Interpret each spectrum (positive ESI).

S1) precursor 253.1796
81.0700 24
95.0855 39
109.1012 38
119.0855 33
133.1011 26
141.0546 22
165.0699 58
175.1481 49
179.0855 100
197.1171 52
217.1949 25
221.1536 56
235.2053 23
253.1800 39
Likely formula C15H24O3 ([M+H]+, ion C15H25O3+). It comes off at 9.9 min.
Fragment ions: 81.0700 C6H9+ loss of C9H16O3 | 95.0855 C7H11+ loss of C8H14O3 | 109.1012 C8H13+ loss of C7H12O3 | 119.0855 C9H11+ loss of C6H14O3 | 133.1011 C10H13+ loss of C5H12O3 | 141.0546 C7H9O3+ loss of C8H16 | 175.1481 C13H19+ loss of C2H6O3 | 197.1171 C11H17O3+ loss of C4H8 | 221.1536 C14H21O2+ loss of CH4O | 253.1800 C15H25O3+ (precursor)

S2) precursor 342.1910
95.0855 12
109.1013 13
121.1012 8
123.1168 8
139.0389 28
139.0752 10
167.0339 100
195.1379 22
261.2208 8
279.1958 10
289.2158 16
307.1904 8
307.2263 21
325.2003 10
Tentative composition C17H28NO6+. It comes off at 9.8 min.
Fragment ions: 95.0855 C7H11+ | 109.1013 C8H13+ | 123.1168 C9H15+ | 139.0389 C7H7O3+ | 139.0752 C8H11O2+ | 167.0339 C8H7O4+ loss of C9H21NO2 | 195.1379 C12H19O2+ loss of C5H9NO4

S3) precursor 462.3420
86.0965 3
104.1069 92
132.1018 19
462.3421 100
Tentatively LDGCC 14:0, CCCCCCCCCCCCCC(=O)OCC(O)COC(OCC[N+](C)(C)C)C(=O)[O-] or a related isomer (C24H47NO7, [M+H]+). It comes off at 9.9 min.
Ranked candidates for C24H47NO7 [M+H]+: LDGCC 14:0, CCCCCCCCCCCCCC(=O)OCC(O)COC(OCC[N+](C)(C)C)C(=O)[O-]: 0.63 | something else: 0.37
Fragment ions: 104.1069 C5H14NO+ | 132.1018 C6H14NO2+ | 462.3421 C24H48NO7+ (precursor)

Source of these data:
Source given for the study: environmental samples
Mass spectrometer: Q Exactive
Preparation in this study: Seawater (200 L) filtered, acidified, solid phase extracted (PPL), eluted; analysed by LC-MS/MS in positive mode, data-dependent acquisition, Q Exactive.
Setting: pier surface seawater
Material: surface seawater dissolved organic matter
Extract: solid phase extraction (PPL)
Study: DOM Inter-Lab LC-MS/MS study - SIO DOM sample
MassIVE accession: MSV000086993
